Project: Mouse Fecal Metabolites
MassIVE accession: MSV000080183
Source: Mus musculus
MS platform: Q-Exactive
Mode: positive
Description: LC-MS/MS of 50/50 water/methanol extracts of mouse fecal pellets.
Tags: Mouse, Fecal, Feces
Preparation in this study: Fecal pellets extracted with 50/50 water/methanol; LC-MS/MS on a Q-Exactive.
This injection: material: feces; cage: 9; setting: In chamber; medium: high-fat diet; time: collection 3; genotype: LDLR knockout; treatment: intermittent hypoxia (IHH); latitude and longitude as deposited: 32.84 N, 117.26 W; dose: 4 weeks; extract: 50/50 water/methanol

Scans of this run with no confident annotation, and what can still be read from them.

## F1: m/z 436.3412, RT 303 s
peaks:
  67.055: 261  # C5H7+
  69.071: 265  # C5H9+
  81.070: 489  # C6H9+
  83.086: 284  # C6H11+
  93.070: 385  # C7H9+
  95.085: 529  # C7H11+
  107.086: 368  # C8H11+
  109.101: 515  # C8H13+
  113.096: 414  # C7H13O+
  119.086: 339  # C9H11+
  121.101: 369  # C9H13+
  126.022: 659
  133.103: 281
  135.119: 297
  147.117: 356  # C11H15+
  159.119: 311
  161.134: 254
  187.151: 245
  264.272: 227
  349.289: 497
  367.299: 1000
  385.310: 691
Tentative composition C26H46NO4+.

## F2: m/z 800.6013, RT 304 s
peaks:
  81.070: 54  # C6H9+
  135.117: 62  # C10H15+
  147.117: 61  # C11H15+
  159.117: 76  # C12H15+
  161.132: 72  # C12H17+
  195.138: 54  # C12H19O2+
  215.179: 72  # C16H23+
  247.169: 63  # C16H23O2+
  319.241: 54  # C24H31+
  337.252: 236  # C24H33O+
  338.255: 62
  339.268: 111  # C24H35O+
  355.263: 1000  # C24H35O2+
  356.266: 264
  357.278: 936  # C24H37O2+
  358.282: 104
  373.274: 663  # C24H37O3+
  374.277: 181
  375.287: 57  # C24H39O3+
  391.284: 88  # C24H39O4+
  408.311: 326  # C24H42NO4+
  409.314: 85
Tentative composition C48H82NO8+. This ion alone may not settle the call.

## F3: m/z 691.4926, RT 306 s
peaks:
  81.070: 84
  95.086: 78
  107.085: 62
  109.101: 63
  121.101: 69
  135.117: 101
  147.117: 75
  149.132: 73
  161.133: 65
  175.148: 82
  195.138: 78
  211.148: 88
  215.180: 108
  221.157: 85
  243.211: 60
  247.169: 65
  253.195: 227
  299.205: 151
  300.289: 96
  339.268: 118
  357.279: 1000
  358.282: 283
Low-mass fragments fit 161.133 C12H17+, 149.132 C11H17+, 147.117 C11H15+, 135.117 C10H15+, 121.101 C9H13+, 109.101 C8H13+, 107.085 C8H11+, 95.086 C7H11+, 81.070 C6H9+.

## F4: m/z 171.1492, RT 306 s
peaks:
  55.055: 65  # C4H7+
  69.071: 58  # C5H9+
  72.045: 512  # C3H6NO+
  83.086: 168  # C6H11+
  86.096: 84  # C5H12N+
  89.071: 793  # C3H9N2O+
  122.020: 34
  131.087: 45
  148.979: 40
  150.016: 61
  171.149: 1000  # C9H19N2O+ precursor
Ion C9H19N2O+, likely [M+H]+ of C9H18N2O; structure open.
Ranked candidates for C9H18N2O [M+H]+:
- 3-Cyclohexyl-1,1-dimethylurea, CN(C)C(=O)NC1CCCCC1 (0.16)
- not listed (0.84)

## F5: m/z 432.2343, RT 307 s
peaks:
  69.034: 59  # C4H5O+
  81.070: 78  # C6H9+
  85.029: 44  # C4H5O2+
  95.086: 88  # C7H11+
  107.086: 136  # C8H11+
  109.101: 58  # C8H13+
  119.086: 1000  # C9H11+
  120.089: 112
  121.101: 53  # C9H13+
  126.022: 49
  129.055: 48  # C6H9O3+
  133.102: 53  # C10H13+
  135.081: 357  # C9H11O+
  135.117: 63  # C10H15+
  147.117: 52  # C11H15+
  149.133: 43  # C11H17+
  161.132: 61  # C12H17+
  175.151: 56
  215.179: 55  # C16H23+
  243.214: 46
  397.311: 55
  399.326: 169
Tentative composition C24H34NO6+. A better scan would help confirm this.

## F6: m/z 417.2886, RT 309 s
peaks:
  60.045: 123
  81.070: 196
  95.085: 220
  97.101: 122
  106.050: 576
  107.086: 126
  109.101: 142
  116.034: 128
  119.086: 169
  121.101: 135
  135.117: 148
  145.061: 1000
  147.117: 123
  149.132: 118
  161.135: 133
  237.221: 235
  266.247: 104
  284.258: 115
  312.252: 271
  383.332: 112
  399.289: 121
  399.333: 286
Low-mass fragments fit 149.132 C11H17+, 147.117 C11H15+, 135.117 C10H15+, 121.101 C9H13+, 119.086 C9H11+, 116.034 C4H6NO3+, 109.101 C8H13+, 107.086 C8H11+, 106.050 C3H8NO3+, 97.101 C7H13+, 95.085 C7H11+, 81.070 C6H9+, 60.045 C2H6NO+.

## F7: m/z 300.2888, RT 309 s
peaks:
  69.070: 326  # C5H9+
  81.070: 596  # C6H9+
  83.086: 308  # C6H11+
  93.071: 292  # C7H9+
  95.086: 652  # C7H11+
  105.070: 329  # C8H9+
  109.101: 641  # C8H13+
  117.070: 415
  119.086: 378  # C9H11+
  121.101: 420  # C9H13+
  131.086: 663
  133.101: 533  # C10H13+
  135.117: 311  # C10H15+
  145.101: 438
  147.117: 367  # C11H15+
  159.117: 418
  173.133: 657
  255.211: 492
  270.278: 370  # C17H36NO+
  282.278: 556  # C18H36NO+
  283.209: 296
  300.289: 1000  # C18H38NO2+ precursor
Composition C18H38NO2+; not identified further.

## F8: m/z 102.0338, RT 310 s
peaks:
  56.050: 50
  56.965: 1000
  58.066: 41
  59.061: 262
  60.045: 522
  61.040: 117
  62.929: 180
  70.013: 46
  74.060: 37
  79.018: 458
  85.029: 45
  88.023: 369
Unknown.

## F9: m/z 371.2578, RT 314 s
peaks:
  81.070: 93  # C6H9+
  93.070: 68  # C7H9+
  95.085: 86  # C7H11+
  97.065: 95  # C6H9O+
  107.086: 90  # C8H11+
  119.086: 69  # C9H11+
  121.101: 100  # C9H13+
  133.101: 68  # C10H13+
  135.117: 116  # C10H15+
  147.117: 76  # C11H15+
  149.096: 100  # C10H13O+
  159.117: 102  # C12H15+
  161.096: 109  # C11H13O+
  175.112: 103  # C12H15O+
  175.148: 89  # C13H19+
  199.148: 91  # C15H19+
  217.159: 114  # C15H21O+
  235.169: 445  # C15H23O2+
  236.172: 81
  353.247: 100  # C24H33O2+
  355.263: 235
  371.258: 1000  # C24H35O3+ precursor
[M+H]+ of C24H34O3, probably 3-oxochola-4,6-dien-24-oate, CC(CCC(=O)O)C1CCC2C3C=CC4=CC(=O)CCC4(C)C3CCC12C. Class: Steroids and steroid derivatives.
Ranked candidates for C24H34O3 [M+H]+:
- 3-oxochola-4,6-dien-24-oate, CC(CCC(=O)O)C1CCC2C3C=CC4=CC(=O)CCC4(C)C3CCC12C (0.86)
- C=CCC1CC2=CC(=O)CCC2(C)C2CCC3(C)C(CC(=O)O)CCC3C12 (0.03)
- not listed (0.11)

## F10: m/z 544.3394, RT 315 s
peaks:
  60.081: 33
  86.096: 236  # C5H12N+
  104.107: 1000  # C5H14NO+
  105.110: 38
  125.000: 37
  146.982: 185  # C2H5NaO4P+
  184.073: 650
  339.289: 47
  485.264: 208  # C23H43NaO7P+
  486.267: 61
  544.338: 66  # C26H52NNaO7P+ precursor
Ion C26H52NNaO7P+, likely [M+Na]+ of C26H52NO7P; structure open. Class: Glycerophospholipids.

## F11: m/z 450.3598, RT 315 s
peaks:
  60.081: 174
  67.055: 112  # C5H7+
  69.070: 100  # C5H9+
  81.070: 258  # C6H9+
  83.086: 96  # C6H11+
  85.028: 663  # C4H5O2+
  95.085: 294  # C7H11+
  97.101: 104  # C7H13+
  107.086: 117  # C8H11+
  109.101: 227  # C8H13+
  121.101: 112  # C9H13+
  145.101: 116  # C11H13+
  147.117: 115  # C11H15+
  159.119: 126
  161.133: 120  # C12H17+
  357.280: 115  # C24H37O2+
  379.299: 249  # C27H39O+
  397.310: 1000  # C27H41O2+
  398.314: 317
  415.321: 568  # C27H43O3+
  416.324: 166
  450.358: 457  # C27H48NO4+ precursor
Composition C27H48NO4+; not identified further. Class: Steroids and steroid derivatives. A better scan would help confirm this.

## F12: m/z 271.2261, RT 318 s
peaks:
  57.070: 327  # C4H9+
  62.060: 133
  67.055: 165  # C5H7+
  69.070: 401  # C5H9+
  81.070: 415  # C6H9+
  83.086: 364  # C6H11+
  85.101: 918  # C6H13+
  95.085: 503  # C7H11+
  97.101: 442  # C7H13+
  107.086: 240  # C8H11+
  109.101: 354  # C8H13+
  111.117: 228  # C8H15+
  113.096: 1000  # C7H13O+
  119.086: 147  # C9H11+
  121.101: 139  # C9H13+
  123.117: 232  # C9H15+
  133.101: 206  # C10H13+
  135.117: 145  # C10H15+
  147.117: 169  # C11H15+
  217.195: 332  # C16H25+
  235.206: 197  # C16H27O+
  271.226: 441  # C16H31O3+ precursor
Ion C16H31O3+, likely [M+H]+ of C16H30O3; structure open.

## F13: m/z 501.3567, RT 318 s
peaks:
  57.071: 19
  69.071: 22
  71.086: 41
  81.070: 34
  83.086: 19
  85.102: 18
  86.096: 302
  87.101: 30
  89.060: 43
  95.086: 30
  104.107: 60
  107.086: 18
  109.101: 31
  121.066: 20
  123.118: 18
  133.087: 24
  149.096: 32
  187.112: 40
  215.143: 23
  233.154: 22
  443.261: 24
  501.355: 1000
Low-mass fragments fit 123.118 C9H15+, 121.066 C8H9O+, 109.101 C8H13+, 107.086 C8H11+, 104.107 C5H14NO+, 95.086 C7H11+, 89.060 C4H9O2+, 86.096 C5H12N+, 85.102 C6H13+, 83.086 C6H11+, 81.070 C6H9+, 71.086 C5H11+, 69.071 C5H9+, 57.071 C4H9+. Possible markers: 104.107 (choline), 86.096 (leucine or isoleucine immonium).

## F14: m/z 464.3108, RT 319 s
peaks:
  81.070: 239  # C6H9+
  83.086: 111  # C6H11+
  95.085: 234  # C7H11+
  107.085: 139  # C8H11+
  109.101: 169  # C8H13+
  121.101: 123  # C9H13+
  126.022: 572
  135.117: 136  # C10H15+
  147.117: 122  # C11H15+
  149.132: 116  # C11H17+
  161.132: 136  # C12H17+
  175.148: 112  # C13H19+
  201.164: 272  # C15H21+
  208.064: 199
  215.179: 223  # C16H23+
  218.154: 123  # C14H20NO+
  292.299: 1000  # C20H38N+
  293.302: 255
  310.309: 620  # C20H40NO+
  311.312: 169
  339.268: 146  # C17H40O4P+
  446.303: 261  # C23H45NO5P+
Probably LPE O-18:2, C23H46NO6P, as [M+H]+.

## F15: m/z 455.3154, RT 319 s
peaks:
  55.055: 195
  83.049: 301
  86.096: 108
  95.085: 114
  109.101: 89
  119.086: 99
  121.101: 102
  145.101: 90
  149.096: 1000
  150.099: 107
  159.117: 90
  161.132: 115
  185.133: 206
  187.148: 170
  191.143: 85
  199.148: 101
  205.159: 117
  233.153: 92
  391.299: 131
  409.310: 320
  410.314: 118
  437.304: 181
Losses from the precursor: H2O to 437.304, CH2O2 to 409.310, CH2O2 + H2O to 391.299. Low-mass fragments fit 161.132 C12H17+, 159.117 C12H15+, 145.101 C11H13+, 121.101 C9H13+, 119.086 C9H11+, 109.101 C8H13+, 95.085 C7H11+, 86.096 C5H12N+, 55.055 C4H7+.

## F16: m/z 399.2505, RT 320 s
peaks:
  55.055: 232  # C4H7+
  57.070: 586  # C4H9+ (piece *CCCC)
  81.070: 214  # C6H9+
  83.086: 333  # C6H11+
  85.028: 1000  # C4H5O2+
  95.085: 259  # C7H11+
  98.984: 111  # H4O4P+
  101.096: 338  # C6H13O+ (piece *CCOCCCC)
  107.086: 134  # C8H11+
  109.101: 205  # C8H13+
  119.087: 109
  121.101: 138  # C9H13+
  135.117: 174  # C10H15+
  143.010: 117  # C2H8O5P+
  147.117: 154  # C11H15+
  161.132: 150  # C12H17+
  175.148: 113  # C13H19+
  199.073: 694  # C6H16O5P+
  215.179: 119  # C16H23+
  299.161: 285  # C12H28O6P+ (piece *OP(=O)(OCCOCCCC)OCCOCCCC)
  365.283: 247
  383.300: 135
[M+H]+ of C18H39O7P, probably Tri(butoxyethyl)phosphate, CCCCOCCOP(=O)(OCCOCCCC)OCCOCCCC.
Ranked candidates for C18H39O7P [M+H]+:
- Tri(butoxyethyl)phosphate, CCCCOCCOP(=O)(OCCOCCCC)OCCOCCCC (0.85)
- not listed (0.15)

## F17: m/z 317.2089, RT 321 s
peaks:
  67.055: 103  # C5H7+
  69.070: 156  # C5H9+
  71.086: 213  # C5H11+
  81.070: 177  # C6H9+
  83.086: 133  # C6H11+
  85.065: 102  # C5H9O+
  93.070: 135  # C7H9+
  95.085: 166  # C7H11+
  97.101: 101  # C7H13+
  99.080: 147  # C6H11O+
  107.085: 127  # C8H11+
  109.101: 183  # C8H13+
  119.086: 130  # C9H11+
  121.101: 108  # C9H13+
  133.101: 119  # C10H13+
  147.117: 120  # C11H15+
  149.096: 229  # C10H13O+
  151.112: 148  # C10H15O+
  159.117: 95  # C12H15+
  271.205: 125  # C17H28NaO+
  301.215: 110
  317.209: 1000  # C18H30NaO3+ precursor
Ion C18H30NaO3+, likely [M+Na]+ of C18H30O3; structure open.

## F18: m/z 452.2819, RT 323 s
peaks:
  69.070: 105  # C5H9+
  74.006: 236  # C2H4NS+
  81.070: 264  # C6H9+
  89.060: 123
  93.071: 96  # C7H9+
  95.085: 232  # C7H11+
  107.086: 134  # C8H11+
  109.101: 192  # C8H13+
  120.011: 196  # C3H6NO2S+
  120.995: 72  # C3H5O3S+
  121.101: 146  # C9H13+
  123.117: 102  # C9H15+
  135.117: 147  # C10H15+
  138.022: 144  # C3H8NO3S+
  147.117: 93  # C11H15+
  149.133: 118  # C11H17+
  161.132: 93  # C12H17+
  162.022: 1000  # C5H8NO3S+
  180.032: 86  # C5H10NO4S+
  357.278: 102  # C24H37O2+
  399.326: 287
  400.329: 96
Tentatively CC(=O)NC(CS(=O)CC=C(C)CCC=C(C)CCC=C(C)CCC=C(C)C)C(=O)O (C25H41NO4S, [M+H]+).
Ranked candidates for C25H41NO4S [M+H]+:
- CC(=O)NC(CS(=O)CC=C(C)CCC=C(C)CCC=C(C)CCC=C(C)C)C(=O)O (0.50)
- not listed (0.50)

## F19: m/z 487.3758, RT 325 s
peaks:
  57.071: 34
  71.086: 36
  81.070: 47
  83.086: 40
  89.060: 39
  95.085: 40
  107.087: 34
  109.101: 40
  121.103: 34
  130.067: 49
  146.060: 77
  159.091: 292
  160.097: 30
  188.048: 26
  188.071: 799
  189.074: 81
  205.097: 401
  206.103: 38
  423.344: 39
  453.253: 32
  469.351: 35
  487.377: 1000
Low-mass fragments fit 159.091 C10H11N2+, 109.101 C8H13+, 81.070 C6H9+. Possible markers: 159.091 (tryptophan immonium).

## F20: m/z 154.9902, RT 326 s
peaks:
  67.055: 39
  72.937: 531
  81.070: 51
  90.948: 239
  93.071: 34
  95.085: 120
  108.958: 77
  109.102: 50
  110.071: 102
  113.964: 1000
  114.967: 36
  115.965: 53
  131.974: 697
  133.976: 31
Likely inorganic or metal-containing ion.

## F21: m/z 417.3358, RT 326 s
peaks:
  81.070: 332  # C6H9+
  83.086: 117  # C6H11+
  93.070: 131  # C7H9+
  95.085: 358  # C7H11+
  107.085: 192  # C8H11+
  109.101: 289  # C8H13+
  121.101: 240  # C9H13+
  133.101: 135  # C10H13+
  135.117: 269  # C10H15+
  136.076: 1000
  147.117: 174  # C11H15+
  149.133: 217  # C11H17+
  153.041: 778
  161.132: 166  # C12H17+
  163.148: 134  # C12H19+
  165.055: 672  # C9H9O3+
  175.148: 156  # C13H19+
  182.081: 952
  215.179: 125  # C16H23+
  359.293: 144  # C24H39O2+
  399.326: 440  # C27H43O2+
  400.330: 161
Composition C27H45O3+; not identified further. Class: Steroids and steroid derivatives.
Ranked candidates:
- Calcitriol, C=C1C(=CC=C2CCCC3(C)C2CCC3C(C)CCCC(C)(C)O)CC(O)CC1O as [M+H]+ (0.07)
- 3-hydroxy-5-cholestenoic acid, CC(CCCC(C)C1CCC2C3CC=C4CC(O)CCC4(C)C3CCC12C)C(=O)O as [M+H]+ (0.06)
- CC(CCC(O)C(C)C(=O)O)C1CCC2C3CCC4CC(O)CCC4(C)C3CCC12C as [M+H-H2O]+ (0.03)
- not listed (0.84)

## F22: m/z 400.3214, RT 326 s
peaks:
  72.081: 555  # C4H10N+
  81.070: 587  # C6H9+
  85.028: 376  # C4H5O2+
  93.070: 239  # C7H9+
  95.085: 773  # C7H11+
  107.085: 376  # C8H11+
  109.101: 555  # C8H13+
  118.086: 560  # C5H12NO2+
  121.101: 513  # C9H13+
  123.117: 229  # C9H15+
  133.101: 216  # C10H13+
  135.117: 707  # C10H15+
  137.046: 1000
  147.117: 250  # C11H15+
  149.096: 660  # C10H13O+
  149.132: 565  # C11H17+
  161.132: 302  # C12H17+
  163.148: 328  # C12H19+
  175.148: 206  # C13H19+
  189.164: 240  # C14H21+
  323.273: 407  # C24H35+
  359.294: 520  # C24H39O2+
Tentative composition C26H42NO2+.
